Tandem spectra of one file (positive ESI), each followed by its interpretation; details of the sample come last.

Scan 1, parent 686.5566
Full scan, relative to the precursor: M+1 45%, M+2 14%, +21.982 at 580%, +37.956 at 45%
86.0972 4
105.0621 3
146.9822 10
238.2532 9 C16H32N+
250.2319 2
250.2532 100 C17H32N+
264.2691 10 C18H34N+
268.2635 13
311.3472 3
402.1642 4
410.6943 3
475.7656 4
481.4607 9
488.4838 4 C33H62NO+ loss of C6H14O7
506.4944 11 C33H64NO2+ loss of C6H12O6
535.0489 3
627.4357 15
668.5472 9 C39H74NO7+ loss of H2O
670.4738 3
Annotation: A weak lead: HexCer 33:1;O2, C39H75NO8, [M+H]+. This ion alone may not settle the call. (p = 0.52). It comes off at 7.9 min. Energy setting: 25.

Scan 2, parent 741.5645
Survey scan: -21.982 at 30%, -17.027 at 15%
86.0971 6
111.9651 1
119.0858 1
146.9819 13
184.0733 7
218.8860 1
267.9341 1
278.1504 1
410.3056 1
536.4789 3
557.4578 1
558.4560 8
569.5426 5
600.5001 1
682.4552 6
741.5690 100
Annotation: Small ions: 119.0858 C9H11+, 86.0971 C5H12N+. It comes off at 7.9 min. Energy setting: 25.

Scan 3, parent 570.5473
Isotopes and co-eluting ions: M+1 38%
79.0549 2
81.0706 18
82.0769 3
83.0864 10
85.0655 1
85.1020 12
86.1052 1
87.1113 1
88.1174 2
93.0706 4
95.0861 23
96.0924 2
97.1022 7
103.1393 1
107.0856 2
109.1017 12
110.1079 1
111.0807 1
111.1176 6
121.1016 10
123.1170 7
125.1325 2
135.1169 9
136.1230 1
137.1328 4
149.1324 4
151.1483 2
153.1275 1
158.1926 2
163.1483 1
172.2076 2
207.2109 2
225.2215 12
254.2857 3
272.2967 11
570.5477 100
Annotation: Candidate ion formulas, none certain: C35H72NO4+ 0.36. Small ions: 137.1328 C10H17+, 123.1170 C9H15+, 121.1016 C9H13+, 111.1176 C8H15+, 109.1017 C8H13+, 107.0856 C8H11+, 95.0861 C7H11+, 93.0706 C7H9+, 85.1020 C6H13+, 85.0655 C5H9O+, 81.0706 C6H9+, 79.0549 C6H7+. It comes off at 7.9 min. Energy setting: 25.

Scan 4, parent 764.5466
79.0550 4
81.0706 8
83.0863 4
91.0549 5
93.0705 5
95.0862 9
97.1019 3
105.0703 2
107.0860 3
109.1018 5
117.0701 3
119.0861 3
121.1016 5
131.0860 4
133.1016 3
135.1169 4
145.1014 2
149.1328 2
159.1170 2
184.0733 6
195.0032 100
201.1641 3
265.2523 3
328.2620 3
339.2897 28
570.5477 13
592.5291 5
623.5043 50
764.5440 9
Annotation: Small ions: 121.1016 C9H13+, 109.1018 C8H13+, 95.0862 C7H11+, 81.0706 C6H9+. The spectrum may be mixed. It comes off at 8.0 min. Energy setting: 25.

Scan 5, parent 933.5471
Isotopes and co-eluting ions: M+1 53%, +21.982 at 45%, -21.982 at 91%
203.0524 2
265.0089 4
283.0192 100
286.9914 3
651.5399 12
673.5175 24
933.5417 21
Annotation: Composition C49H83NaO13P+; not identified further. It comes off at 8.0 min. Energy setting: 25.

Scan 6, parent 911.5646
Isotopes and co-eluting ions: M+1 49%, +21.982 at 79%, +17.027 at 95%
81.0707 13 C6H9+
85.1024 8 C6H13+
92.9893 9
93.0708 12 C7H9+
95.0860 17 C7H11+
131.0859 14 C10H11+
224.1004 8
229.2590 8
283.0197 27
284.0222 18
341.3061 35 C21H41O3+
367.2690 7
573.6439 9
602.3619 9
621.4870 10 C34H70O7P+
645.3983 9
651.5354 100 C36H76O7P+
710.9633 8
Annotation: C49H84O13P+; most likely C49H83O13P as [M+H]+. No structure assigned. (p = 0.78). It comes off at 8.0 min. Energy setting: 25.

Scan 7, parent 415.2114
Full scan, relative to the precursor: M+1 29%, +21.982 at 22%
97.4813 4
119.0859 100 C9H11+
Annotation: Ion formula probably C24H31O6+. (p = 0.74). It comes off at 8.0 min. Energy setting: 25.
Ranked candidates: Schizandrin, COc1cc2c(c(OC)c1OC)-c1c(cc(OC)c(OC)c1OC)CC(C)(O)C(C)C2 as [M+H-H2O]+: 30%; CCc1ccc(C2OC3COC(c4ccc(CC)cc4)OC3C(C(O)CO)O2)cc1 as [M+H]+: 7%; Dimethyldibenzylidene sorbitol, Cc1ccc(C2OC3COC(c4ccc(C)c(C)c4)OC3C(C(O)CO)O2)cc1C as [M+H]+: 4%; something else: 59%

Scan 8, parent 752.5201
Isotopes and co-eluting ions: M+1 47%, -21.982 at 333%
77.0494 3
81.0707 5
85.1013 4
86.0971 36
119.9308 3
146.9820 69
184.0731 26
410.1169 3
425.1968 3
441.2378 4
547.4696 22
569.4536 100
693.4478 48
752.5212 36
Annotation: Composition C40H76NNaO8P+; not identified further. It comes off at 8.0 min. Energy setting: 25.

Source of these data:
Source: Homo sapiens
Instrument: Thermo Q Exactive Orbitrap
This injection: material: renal cancer cells; medium: DMEM with 10% fetal bovine serum; extract: methanol-chloroform lipid extraction; strain: RCC4; genotype: STBD1 knockdown (shSTBD1); method: positive ion mode
Title: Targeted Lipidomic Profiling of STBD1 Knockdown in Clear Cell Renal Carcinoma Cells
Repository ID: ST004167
